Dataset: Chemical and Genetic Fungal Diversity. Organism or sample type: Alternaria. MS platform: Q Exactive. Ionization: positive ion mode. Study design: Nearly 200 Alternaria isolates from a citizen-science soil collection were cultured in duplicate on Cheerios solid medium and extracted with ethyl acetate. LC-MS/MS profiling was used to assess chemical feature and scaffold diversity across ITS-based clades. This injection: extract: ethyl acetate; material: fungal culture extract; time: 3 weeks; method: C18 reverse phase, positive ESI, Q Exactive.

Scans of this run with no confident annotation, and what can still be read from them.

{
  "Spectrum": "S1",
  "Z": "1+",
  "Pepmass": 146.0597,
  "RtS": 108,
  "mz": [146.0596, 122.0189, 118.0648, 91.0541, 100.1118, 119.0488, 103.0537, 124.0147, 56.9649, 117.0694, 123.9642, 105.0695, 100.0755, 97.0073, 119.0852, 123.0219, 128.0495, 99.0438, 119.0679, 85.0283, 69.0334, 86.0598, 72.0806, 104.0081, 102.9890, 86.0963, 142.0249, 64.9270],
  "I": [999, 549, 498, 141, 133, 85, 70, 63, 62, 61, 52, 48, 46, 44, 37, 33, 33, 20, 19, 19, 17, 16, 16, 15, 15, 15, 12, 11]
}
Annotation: Mass differences fit HCN to 119.0488, CO to 118.0648, HNCO to 103.0537. Fragment formulas: 118.0648 C8H8N+, 91.0541 C7H7+. Best ion formula, uncertain: C9H8NO+.

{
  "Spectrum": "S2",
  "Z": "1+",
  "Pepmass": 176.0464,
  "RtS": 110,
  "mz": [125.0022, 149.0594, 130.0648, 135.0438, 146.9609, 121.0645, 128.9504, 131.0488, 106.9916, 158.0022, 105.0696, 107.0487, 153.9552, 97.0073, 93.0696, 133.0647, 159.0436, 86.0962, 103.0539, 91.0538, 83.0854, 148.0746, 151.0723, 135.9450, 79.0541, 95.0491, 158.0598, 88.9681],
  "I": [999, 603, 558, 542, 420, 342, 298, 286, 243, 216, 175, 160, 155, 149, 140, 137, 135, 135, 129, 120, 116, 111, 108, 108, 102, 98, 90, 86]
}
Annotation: Small ions: 107.0487 C7H7O+, 103.0539 C8H7+, 93.0696 C7H9+, 83.0854 C6H11+, 79.0541 C6H7+. No confident formula. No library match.

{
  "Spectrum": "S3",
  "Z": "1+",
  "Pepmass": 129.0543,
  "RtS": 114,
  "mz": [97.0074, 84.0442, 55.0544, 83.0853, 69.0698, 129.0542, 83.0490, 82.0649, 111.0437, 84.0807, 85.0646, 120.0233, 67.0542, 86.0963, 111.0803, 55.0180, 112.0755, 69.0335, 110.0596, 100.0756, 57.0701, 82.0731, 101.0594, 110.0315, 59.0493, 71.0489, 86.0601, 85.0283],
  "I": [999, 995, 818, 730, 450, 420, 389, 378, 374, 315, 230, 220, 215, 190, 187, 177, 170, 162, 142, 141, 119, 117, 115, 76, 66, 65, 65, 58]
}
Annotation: Mass differences fit H2O to 111.0437, CO2 to 85.0646, CH2O2 to 83.0490, C2H2O3 to 55.0544. Small ions: 111.0437 C6H7O2+, 84.0442 C4H6NO+, 83.0490 C5H7O+, 69.0698 C5H9+, 55.0544 C4H7+. Possible markers: 84.0442 (glutamate or glutamine fragment). No confident formula. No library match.
